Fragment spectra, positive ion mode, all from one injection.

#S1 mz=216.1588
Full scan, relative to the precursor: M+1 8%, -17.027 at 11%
| 86.0963 | 100 | "C5H12N+"
| 74.9308 | 22 |
| 57.0702 | 20 | "C4H9+"
| 151.9388 | 12 |
| 132.1022 | 12 | "C6H14NO2+ loss of C5H8O"
| 193.1570 | 11 |
| 184.0695 | 10 |
| 98.0882 | 10 |
| 113.9917 | 10 |
| 54.0200 | 9 |
Call: C11H22NO3+; most likely C11H21NO3 as [M+H]+. No structure assigned. Likely class: Carboxylic acids and derivatives. A better scan would help confirm this. Estimated probability 0.93. Observed at 594 s. Energy setting: 40.

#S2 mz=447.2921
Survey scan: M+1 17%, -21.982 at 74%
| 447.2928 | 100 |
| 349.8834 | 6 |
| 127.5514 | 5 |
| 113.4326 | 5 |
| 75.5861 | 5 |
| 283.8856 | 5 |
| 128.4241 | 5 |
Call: The ion is C21H44NaO8+. This ion alone may not settle the call. Observed at 596 s. Energy setting: 40.

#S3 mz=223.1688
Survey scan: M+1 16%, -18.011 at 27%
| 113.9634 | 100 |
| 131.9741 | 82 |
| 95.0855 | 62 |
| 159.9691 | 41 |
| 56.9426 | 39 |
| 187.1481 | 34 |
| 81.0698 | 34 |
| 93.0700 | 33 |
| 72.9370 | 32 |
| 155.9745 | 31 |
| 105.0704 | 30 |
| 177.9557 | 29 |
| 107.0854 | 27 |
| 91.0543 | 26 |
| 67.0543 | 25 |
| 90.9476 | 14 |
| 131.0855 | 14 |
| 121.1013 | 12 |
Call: C14H23O2+; most likely C14H22O2 as [M+H]+. No structure assigned. Some main peaks are unassigned, so the spectrum may be mixed. Observed at 597 s. Energy setting: 40.

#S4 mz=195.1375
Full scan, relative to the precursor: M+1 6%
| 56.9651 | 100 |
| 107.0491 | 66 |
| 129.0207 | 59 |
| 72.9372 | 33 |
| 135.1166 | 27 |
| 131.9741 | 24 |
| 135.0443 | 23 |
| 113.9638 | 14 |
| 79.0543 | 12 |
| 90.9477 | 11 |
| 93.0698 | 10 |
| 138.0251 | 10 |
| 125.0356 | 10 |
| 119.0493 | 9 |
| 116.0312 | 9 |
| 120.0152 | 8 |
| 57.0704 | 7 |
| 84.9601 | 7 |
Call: The ion is C12H19O2+. A better scan would help confirm this. Some main peaks are unassigned, so the spectrum may be mixed. Observed at 599 s. Energy setting: 40.

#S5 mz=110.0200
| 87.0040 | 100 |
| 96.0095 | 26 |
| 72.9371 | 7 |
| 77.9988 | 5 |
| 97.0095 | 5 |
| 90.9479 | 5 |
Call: Probably not a sample metabolite as such: magnesium adduct ion, MgC2H4N3O+. Estimated probability 0.92. Observed at 601 s. Energy setting: 40.

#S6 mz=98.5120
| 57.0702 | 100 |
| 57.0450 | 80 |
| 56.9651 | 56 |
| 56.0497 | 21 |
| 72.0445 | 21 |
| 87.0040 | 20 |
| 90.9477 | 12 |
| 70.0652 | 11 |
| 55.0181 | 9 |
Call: No formula scored well. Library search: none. Observed at 601 s. Energy setting: 40.

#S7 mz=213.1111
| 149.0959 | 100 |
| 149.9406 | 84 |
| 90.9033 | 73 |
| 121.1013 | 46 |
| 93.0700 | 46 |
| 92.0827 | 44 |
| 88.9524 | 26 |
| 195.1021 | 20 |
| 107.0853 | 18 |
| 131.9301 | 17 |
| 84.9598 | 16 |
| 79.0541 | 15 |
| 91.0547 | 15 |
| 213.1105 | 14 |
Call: Losses from the precursor: CH2O2 + H2O to 149.0959. No formula scored well. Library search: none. The spectrum may be mixed. Observed at 603 s. Energy setting: 40.

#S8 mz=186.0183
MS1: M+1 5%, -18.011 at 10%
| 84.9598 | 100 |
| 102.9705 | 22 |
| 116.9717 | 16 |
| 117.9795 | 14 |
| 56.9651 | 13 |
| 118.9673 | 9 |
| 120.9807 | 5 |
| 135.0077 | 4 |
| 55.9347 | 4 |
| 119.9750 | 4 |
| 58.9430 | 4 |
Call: Likely inorganic or metal-containing ion. Estimated probability 0.80. Observed at 604 s. Energy setting: 40.

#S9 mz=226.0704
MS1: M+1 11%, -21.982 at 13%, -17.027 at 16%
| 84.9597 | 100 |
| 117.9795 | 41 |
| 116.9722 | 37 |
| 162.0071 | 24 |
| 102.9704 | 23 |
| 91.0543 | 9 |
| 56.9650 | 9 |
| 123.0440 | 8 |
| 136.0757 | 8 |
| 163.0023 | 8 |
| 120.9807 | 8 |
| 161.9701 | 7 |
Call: No formula scored well. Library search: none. Observed at 604 s. Energy setting: 40.

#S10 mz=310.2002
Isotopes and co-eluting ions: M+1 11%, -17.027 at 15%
| 85.0285 | 100 | "C4H5O2+"
| 310.2032 | 17 | "C17H28NO4+ (precursor)"
| 81.0698 | 15 | "C6H9+"
| 251.1274 | 11 | "C14H19O4+ loss of C3H9N"
| 221.1597 | 11 |
| 84.8758 | 10 |
Call: Best ion formula, uncertain: C17H28NO4+. Estimated probability 0.67. Observed at 605 s. Energy setting: 40.

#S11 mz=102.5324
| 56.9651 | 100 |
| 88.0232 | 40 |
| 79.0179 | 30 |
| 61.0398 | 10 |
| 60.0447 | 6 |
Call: No formula scored well. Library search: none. The spectrum may be mixed. Observed at 613 s. Energy setting: 40.

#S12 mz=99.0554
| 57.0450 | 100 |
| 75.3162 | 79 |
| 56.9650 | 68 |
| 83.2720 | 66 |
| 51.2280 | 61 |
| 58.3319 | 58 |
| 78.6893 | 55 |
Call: C4H7N2O+; most likely C4H6N2O as [M+H]+. No structure assigned. The spectrum may be mixed. Observed at 615 s. Energy setting: 40.

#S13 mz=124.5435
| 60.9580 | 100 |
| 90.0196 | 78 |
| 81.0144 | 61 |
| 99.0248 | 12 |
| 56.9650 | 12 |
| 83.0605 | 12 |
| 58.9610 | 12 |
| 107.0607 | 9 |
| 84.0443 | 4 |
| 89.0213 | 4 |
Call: No formula scored well. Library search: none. The spectrum may be mixed. Observed at 622 s. Energy setting: 40.

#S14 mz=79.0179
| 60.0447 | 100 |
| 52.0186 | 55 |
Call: The ion is C5H3O+. Possibly formed in the source. Some main peaks are unassigned, so the spectrum may be mixed. Observed at 624 s. Energy setting: 40.

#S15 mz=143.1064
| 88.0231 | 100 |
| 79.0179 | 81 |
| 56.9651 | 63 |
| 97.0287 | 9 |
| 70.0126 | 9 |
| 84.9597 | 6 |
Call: Best ion formula, uncertain: C8H15O2+. This spectrum alone may not be enough to confirm it. Some main peaks are unassigned, so the spectrum may be mixed. The spectrum may be mixed. Observed at 627 s. Energy setting: 40.

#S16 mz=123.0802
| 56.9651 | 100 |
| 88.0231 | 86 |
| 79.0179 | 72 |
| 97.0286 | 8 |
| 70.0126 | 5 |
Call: Best ion formula, uncertain: C8H11O+. This spectrum alone may not be enough to confirm it. Some main peaks are unassigned, so the spectrum may be mixed. The spectrum may be mixed. Observed at 627 s. Energy setting: 40.

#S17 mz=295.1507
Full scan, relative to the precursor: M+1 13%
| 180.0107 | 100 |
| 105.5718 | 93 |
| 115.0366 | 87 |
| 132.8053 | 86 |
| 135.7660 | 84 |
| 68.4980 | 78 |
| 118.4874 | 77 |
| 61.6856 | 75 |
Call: Best ion formula, uncertain: C14H24NaO5+. This ion alone may not settle the call. Some main peaks are unassigned, so the spectrum may be mixed. Observed at 628 s. Energy setting: 40.

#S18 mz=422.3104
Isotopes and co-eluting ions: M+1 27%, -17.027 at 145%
| 277.2148 | 100 |
| 67.0545 | 60 | "C5H7+"
| 95.0856 | 53 | "C7H11+"
| 79.0543 | 51 | "C6H7+"
| 295.2274 | 35 | "C18H31O3+"
| 93.0703 | 34 | "C7H9+"
| 81.0699 | 33 | "C6H9+"
| 69.0702 | 31 | "C5H9+"
| 369.2634 | 30 | "C21H37O5+ loss of 2 H2O + NH3"
| 387.2738 | 30 | "C21H39O6+ loss of H2O + NH3"
| 85.1013 | 28 | "C6H13+"
| 165.1272 | 24 | "C11H17O+"
| 55.0547 | 23 | "C4H7+"
| 113.0965 | 20 | "C7H13O+"
| 95.0492 | 18 | "C6H7O+"
| 71.0856 | 17 | "C5H11+"
| 139.1130 | 16 |
| 106.0569 | 15 |
Call: C21H44NO7+; most likely C21H40O7 as [M+NH4]+. No structure assigned. Estimated probability 0.94. Observed at 636 s. Energy setting: 40.

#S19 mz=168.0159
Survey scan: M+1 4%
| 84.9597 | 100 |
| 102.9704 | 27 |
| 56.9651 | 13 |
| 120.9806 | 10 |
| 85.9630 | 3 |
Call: Likely inorganic or metal-containing ion. Estimated probability 0.80. Observed at 636 s. Energy setting: 40.

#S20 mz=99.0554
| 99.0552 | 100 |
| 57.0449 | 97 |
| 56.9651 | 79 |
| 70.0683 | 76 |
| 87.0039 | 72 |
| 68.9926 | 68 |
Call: Best ion formula, uncertain: C4H7N2O+. This spectrum alone may not be enough to confirm it. The spectrum may be mixed. Observed at 641 s. Energy setting: 40.

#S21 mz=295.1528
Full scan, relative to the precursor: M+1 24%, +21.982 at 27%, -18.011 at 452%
| 231.1384 | 100 | "C15H19O2+ loss of CH2O2 + H2O"
| 259.1335 | 92 | "C16H19O3+ loss of 2 H2O"
| 165.0909 | 69 | "C10H13O2+"
| 241.1202 | 54 |
| 189.0910 | 52 | "C12H13O2+"
| 277.1431 | 34 | "C16H21O4+ loss of H2O"
| 202.0992 | 27 | "C13H14O2+•"
| 215.1058 | 22 | "C14H15O2+ loss of C2H8O3"
| 55.0546 | 20 | "C4H7+"
| 203.1060 | 20 | "C13H15O2+ loss of C3H8O3"
| 217.1217 | 16 | "C14H17O2+ loss of C2H6O3"
| 216.1130 | 16 |
| 79.0543 | 15 | "C6H7+"
| 107.1339 | 14 |
| 224.1601 | 14 |
| 259.2905 | 13 |
Call: C16H23O5+; most likely C16H22O5 as [M+H]+. No structure assigned. Estimated probability 0.74. Observed at 642 s. Energy setting: 40.
Chance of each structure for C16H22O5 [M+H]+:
Tocopheronic acid, CC1=C(C)C(=O)C(CCC(C)(O)CCC(=O)O)=C(C)C1=O: 0.48
none of these: 0.52

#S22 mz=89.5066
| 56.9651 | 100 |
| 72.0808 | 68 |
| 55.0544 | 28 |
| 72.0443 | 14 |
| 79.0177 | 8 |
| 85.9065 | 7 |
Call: No formula scored well. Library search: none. Observed at 643 s. Energy setting: 40.

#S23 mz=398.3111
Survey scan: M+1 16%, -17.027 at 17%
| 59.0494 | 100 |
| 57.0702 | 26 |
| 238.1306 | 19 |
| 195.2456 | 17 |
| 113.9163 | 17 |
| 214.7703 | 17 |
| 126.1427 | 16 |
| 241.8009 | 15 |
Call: No formula scored well. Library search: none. Observed at 646 s. Energy setting: 40.

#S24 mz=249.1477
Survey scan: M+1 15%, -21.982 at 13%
| 249.1487 | 100 | "C15H21O3+ (precursor)"
| 204.1507 | 14 | "C14H20O+•"
| 84.9598 | 10 |
| 69.0337 | 9 | "C4H5O+"
| 133.1002 | 8 | "C10H13+"
| 59.0496 | 7 | "C3H7O+"
| 203.9391 | 7 |
Call: Best ion formula, uncertain: C15H21O3+. Estimated probability 0.84. Observed at 649 s. Energy setting: 40.

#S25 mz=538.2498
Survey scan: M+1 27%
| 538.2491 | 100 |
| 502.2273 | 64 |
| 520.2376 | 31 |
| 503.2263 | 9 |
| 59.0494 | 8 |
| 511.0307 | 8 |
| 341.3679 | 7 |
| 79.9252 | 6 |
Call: Candidate ion formulas, none certain: C23H40NO13+, score 0.63. Top candidate: [M+H]+ of C23H39NO13. Assuming C23H40NO13+: assigned ions: 520.2376 C23H38NO12+, 502.2273 C23H36NO11+, 59.0494 C3H7O+. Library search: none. Observed at 650 s. Energy setting: 40.

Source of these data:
Sample origin: Canis lupus familiaris
Acquired on: Thermo Q Exactive Orbitrap
Material: serum
Sample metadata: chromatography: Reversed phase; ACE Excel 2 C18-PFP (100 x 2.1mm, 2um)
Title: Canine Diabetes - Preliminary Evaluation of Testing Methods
